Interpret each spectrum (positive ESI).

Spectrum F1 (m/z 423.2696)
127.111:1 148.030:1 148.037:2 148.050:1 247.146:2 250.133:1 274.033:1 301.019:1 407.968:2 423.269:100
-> Composition C22H40NaO6+; not identified further. Another ion of the same compound would help confirm this. Elutes at 632 s.

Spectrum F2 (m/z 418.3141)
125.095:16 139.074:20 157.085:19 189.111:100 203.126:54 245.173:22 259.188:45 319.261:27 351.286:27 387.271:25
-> C22H44NO6+; most likely C22H40O6 as [M+NH4]+. No structure assigned. Class: Fatty Acyls. Confidence 0.82. Elutes at 633 s.
Annotated peaks: 387.271 C21H39O6+ (CH5N lost); 319.261 C21H35O2+ (CH9NO4 lost); 259.188 C14H27O4+ (C8H17NO2 lost); 245.173 C13H25O4+ (C9H19NO2 lost); 203.126 C10H19O4+; 189.111 C9H17O4+; 157.085 C8H13O3+; 139.074 C8H11O2+; 125.095 C8H13O+

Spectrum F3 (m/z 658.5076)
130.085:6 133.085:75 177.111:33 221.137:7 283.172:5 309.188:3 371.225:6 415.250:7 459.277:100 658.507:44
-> C33H72NO11+; most likely C33H68O11 as [M+NH4]+. No structure assigned. Confidence 0.87. Elutes at 634 s.
Chance of each structure for C33H68O11 [M+NH4]+: CCCCCCCCCCCC(C)OCCOCCOCCOCCOCCOCCOCCOCCOCCOCCO 0.13; C13-Alcohol-10-ethoxylate, CCCCCCCCCCCCCOCCOCCOCCOCCOCCOCCOCCOCCOCCOCCO 0.11; something else 0.76
Annotated peaks: 658.507 C33H72NO11+ (precursor); 459.277 C20H43O11+ (C13H29N lost); 415.250 C18H39O10+; 371.225 C16H35O9+; 283.172 C12H27O7+; 221.137 C10H21O5+; 177.111 C8H17O4+; 133.085 C6H13O3+

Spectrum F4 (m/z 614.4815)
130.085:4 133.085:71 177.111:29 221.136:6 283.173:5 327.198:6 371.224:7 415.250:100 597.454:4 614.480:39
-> C31H68NO10+; most likely C31H64O10 as [M+NH4]+. No structure assigned. Confidence 0.84. Elutes at 634 s.
Chance of each structure for C31H64O10 [M+NH4]+: CCCCCCCCCCCCCOCCOCCOCCOCCOCCOCCOCCOCCOCCO 0.05; CCCCCCCC(CCCCC)OCCOCCOCCOCCOCCOCCOCCOCCOCCO 0.05; CCCCCCCCCCCC(C)OCCOCCOCCOCCOCCOCCOCCOCCOCCO (in silico) 0.03; something else 0.87
Annotated peaks: 614.480 C31H68NO10+ (precursor); 597.454 C31H65O10+ (NH3 lost); 415.250 C18H39O10+ (C13H29N lost); 371.224 C16H35O9+; 327.198 C14H31O8+; 283.173 C12H27O7+; 221.136 C10H21O5+; 177.111 C8H17O4+; 133.085 C6H13O3+

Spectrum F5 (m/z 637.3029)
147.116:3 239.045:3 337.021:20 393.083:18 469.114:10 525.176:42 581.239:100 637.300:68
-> Ion formula probably C33H51O8P2+. Another ion of the same compound would help confirm this. Confidence 0.70. Elutes at 635 s.
Annotated peaks: 637.300 C33H51O8P2+ (precursor); 581.239 C29H43O8P2+ (C4H8 lost); 525.176 C25H35O8P2+ (C8H16 lost); 469.114 C21H27O8P2+ (C12H24 lost); 393.083 C15H23O8P2+; 337.021 C11H15O8P2+

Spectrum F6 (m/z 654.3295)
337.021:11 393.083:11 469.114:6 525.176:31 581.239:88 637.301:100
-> [M+NH4]+ of C33H50O8P2; best candidate, uncertain: CC(C)(C)c1ccc(OP2(=O)OCC3(CO2)COP(=O)(Oc2ccc(C(C)(C)C)cc2C(C)(C)C)OC3)c(C(C)(C)C)c1. Confidence 0.63. Elutes at 635 s.
Chance of each structure for C33H50O8P2 [M+NH4]+: CC(C)(C)c1ccc(OP2(=O)OCC3(CO2)COP(=O)(Oc2ccc(C(C)(C)C)cc2C(C)(C)C)OC3)c(C(C)(C)C)c1 0.63; something else 0.37
Annotated peaks: 637.301 C33H51O8P2+ (NH3 lost); 581.239 C29H43O8P2+ (C4H11N lost); 525.176 C25H35O8P2+ (C8H19N lost); 469.114 C21H27O8P2+ (C12H27N lost); 393.083 C15H23O8P2+; 337.021 C11H15O8P2+

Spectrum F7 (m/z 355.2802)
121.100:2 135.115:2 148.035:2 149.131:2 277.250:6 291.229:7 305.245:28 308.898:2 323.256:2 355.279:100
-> Small ions: 149.131 C11H17+, 135.115 C10H15+, 121.100 C9H13+. Formula: undetermined. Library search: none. Elutes at 635 s.

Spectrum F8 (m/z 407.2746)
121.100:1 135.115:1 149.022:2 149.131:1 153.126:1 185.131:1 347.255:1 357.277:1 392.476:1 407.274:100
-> Ion formula probably C22H40NaO5+. Another ion of the same compound would help confirm this. Elutes at 637 s.

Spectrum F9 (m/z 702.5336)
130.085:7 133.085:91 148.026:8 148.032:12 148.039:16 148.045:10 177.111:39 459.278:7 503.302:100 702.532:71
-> Small ions: 133.085 C6H13O3+, 130.085 C6H12NO2+. Often a marker: 133.085 (polyethylene glycol unit); isomers are possible. Formula: undetermined. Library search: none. Elutes at 637 s.

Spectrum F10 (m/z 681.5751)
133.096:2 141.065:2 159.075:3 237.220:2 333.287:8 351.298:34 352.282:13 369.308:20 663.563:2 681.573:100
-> C40H77N2O6+; most likely C40H76N2O6 as [M+H]+. No structure assigned. Confidence 0.73. Elutes at 637 s.
Chance of each structure for C40H76N2O6 [M+H]+: CCCCCCCCCCCCCC(CC(=O)NC(CCCN)C(=O)O)OC(=O)CC(O)CCCCCCCC1CC1CCCCCC 0.45; CCCCCCCCCCCCCC(CC(=O)NC(CCCN)C(=O)O)OC(=O)C(O)CCCCCCCCC1CC1CCCCCC 0.19; something else 0.36
Annotated peaks: 681.573 C40H77N2O6+ (precursor); 663.563 C40H75N2O5+ (H2O lost); 369.308 C21H41N2O3+; 352.282 C21H38NO3+; 351.298 C21H39N2O2+; 333.287 C21H37N2O+; 237.220 C16H29O+; 159.075 C6H11N2O3+; 141.065 C6H9N2O2+; 133.096 C5H13N2O2+

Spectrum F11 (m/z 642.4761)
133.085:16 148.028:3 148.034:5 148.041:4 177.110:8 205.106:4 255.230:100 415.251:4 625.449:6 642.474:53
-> Small ions: 133.085 C6H13O3+. Often a marker: 133.085 (polyethylene glycol unit); isomers are possible. Formula: undetermined. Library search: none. Elutes at 640 s.

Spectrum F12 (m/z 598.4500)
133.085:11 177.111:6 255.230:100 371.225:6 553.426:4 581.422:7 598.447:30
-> Likely CCCCCCCCCCCCCC(=O)OCCOCCOCCOCCOCCOCCOCCOCCO or a close isomer (C30H60O10, [M+NH4]+). Confidence 0.72. Elutes at 641 s.
Chance of each structure for C30H60O10 [M+NH4]+: CCCCCCCCCCCCCC(=O)OCCOCCOCCOCCOCCOCCOCCOCCO 0.72; something else 0.28
Annotated peaks: 598.447 C30H64NO10+ (precursor); 581.422 C30H61O10+ (NH3 lost); 371.225 C16H35O9+; 255.230 C16H31O2+; 177.111 C8H17O4+; 133.085 C6H13O3+

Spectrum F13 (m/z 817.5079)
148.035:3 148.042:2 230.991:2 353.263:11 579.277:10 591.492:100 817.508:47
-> A weak lead: SQDG 32:0, C41H78O12S, [M+Na]+. Confidence 0.69. Elutes at 642 s.
Annotated peaks: 817.508 C41H78NaO12S+ (precursor); 579.277 C25H48NaO11S+; 353.263 C19H38NaO4+

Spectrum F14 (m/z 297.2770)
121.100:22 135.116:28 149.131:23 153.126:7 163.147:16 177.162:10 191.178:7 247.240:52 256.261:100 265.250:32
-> Composition C19H37O2+; not identified further. Confidence 0.97. Elutes at 649 s.
Annotated peaks: 265.250 C18H33O+ (CH4O lost); 247.240 C18H31+ (CH6O2 lost); 163.147 C12H19+ (C7H18O2 lost); 153.126 C10H17O+ (C9H20O lost); 149.131 C11H17+ (C8H20O2 lost); 135.116 C10H15+ (C9H22O2 lost); 121.100 C9H13+ (C10H24O2 lost)

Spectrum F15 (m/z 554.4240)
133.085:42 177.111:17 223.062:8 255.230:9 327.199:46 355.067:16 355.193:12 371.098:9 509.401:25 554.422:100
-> Tentatively CCCCCCCCCCCCCC(=O)OCCOCCOCCOCCOCCOCCOCCO or a related isomer (C28H56O9, [M+NH4]+). This scan alone may not settle the call. Confidence 0.57. Elutes at 650 s.
Chance of each structure for C28H56O9 [M+NH4]+: CCCCCCCCCCCCCC(=O)OCCOCCOCCOCCOCCOCCOCCO 0.57; something else 0.43
Annotated peaks: 554.422 C28H60NO9+ (precursor); 509.401 C27H57O8+ (CH3NO lost); 355.193 C15H31O9+ (C13H29N lost); 327.199 C14H31O8+; 255.230 C16H31O2+; 177.111 C8H17O4+; 133.085 C6H13O3+

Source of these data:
Listed for the study as a whole: Synechococcus, environmental samples
Acquired on: Orbitrap Fusion
Preparation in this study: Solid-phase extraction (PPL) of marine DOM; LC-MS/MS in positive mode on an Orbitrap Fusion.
This injection: method: positive mode MS2, Orbitrap Fusion; material: marine DOM (PPL extract)
Project: DOM Interlab-LCMS 2021 - lab20
Accession: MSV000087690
